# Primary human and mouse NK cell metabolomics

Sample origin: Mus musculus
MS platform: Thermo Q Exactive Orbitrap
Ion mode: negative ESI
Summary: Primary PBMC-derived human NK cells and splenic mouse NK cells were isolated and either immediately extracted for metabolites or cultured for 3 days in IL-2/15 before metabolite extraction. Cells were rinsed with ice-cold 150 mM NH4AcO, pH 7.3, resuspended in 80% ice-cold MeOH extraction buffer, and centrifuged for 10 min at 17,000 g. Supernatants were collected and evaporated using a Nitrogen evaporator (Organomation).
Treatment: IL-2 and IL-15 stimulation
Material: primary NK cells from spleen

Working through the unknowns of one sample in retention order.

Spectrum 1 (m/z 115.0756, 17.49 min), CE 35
over 25%	71.0491 / 115.0755
5 to 25%	59.0127 / 97.0286
up to 5%	71.0129 / 98.0245
Interpretation: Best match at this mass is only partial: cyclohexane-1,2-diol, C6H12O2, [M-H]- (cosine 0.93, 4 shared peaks). Candidate ion formulas, none certain: C6H11O2- (72% of fragment height). If right, neutral C6H12O2, [M-H]-. Under C6H11O2-: peaks explained: 71.0491 C4H7O-, 71.0129 C3H3O2-, 59.0127 C2H3O2-. Mass differences fit C4H8 to 59.0127.

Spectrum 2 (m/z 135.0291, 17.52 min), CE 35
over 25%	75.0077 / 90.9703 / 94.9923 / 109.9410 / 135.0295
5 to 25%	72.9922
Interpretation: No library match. No confident formula. Mass differences fit C2H4O2 to 75.0077. Fragments with one fitting formula: 75.0077 C2H3O3-, 72.9922 C2HO3-. The spectrum may be mixed.

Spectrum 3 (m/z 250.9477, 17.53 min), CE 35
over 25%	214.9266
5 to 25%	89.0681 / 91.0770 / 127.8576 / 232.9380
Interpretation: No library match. Candidate ion formulas, none certain: C8H9BrClO2- (59% of fragment height). If right, neutral C8H10BrClO2, [M-H]-. Under C8H9BrClO2-: assigned ions: 232.9380 C8H7BrClO-, 214.9266 C8H5BrCl-. Mass differences fit H2O to 232.9380, 2 H2O to 214.9266.

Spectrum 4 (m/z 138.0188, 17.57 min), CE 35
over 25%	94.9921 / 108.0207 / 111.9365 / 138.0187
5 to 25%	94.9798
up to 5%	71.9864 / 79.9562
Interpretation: Ion formula probably C6H4NO3-. The call may need more than this one scan.

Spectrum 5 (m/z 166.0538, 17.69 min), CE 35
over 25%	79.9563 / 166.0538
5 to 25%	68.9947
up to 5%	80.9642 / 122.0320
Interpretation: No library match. Candidate ion formulas, none certain: C5H12NO3S- (60% of fragment height). If right, neutral C5H13NO3S, [M-H]-.

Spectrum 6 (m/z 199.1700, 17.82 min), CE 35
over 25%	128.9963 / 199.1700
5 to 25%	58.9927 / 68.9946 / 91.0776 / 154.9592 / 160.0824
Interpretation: Ion formula C12H23O2-; adduct and structure open.

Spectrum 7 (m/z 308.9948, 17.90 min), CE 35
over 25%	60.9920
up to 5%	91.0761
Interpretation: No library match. Candidate ion formulas, none certain: C9H11O8P2- (64% of fragment height).

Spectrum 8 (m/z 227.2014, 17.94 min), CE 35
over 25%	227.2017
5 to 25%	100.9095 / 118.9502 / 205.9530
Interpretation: Ion formula probably C14H27O2-. The spectrum may be mixed.
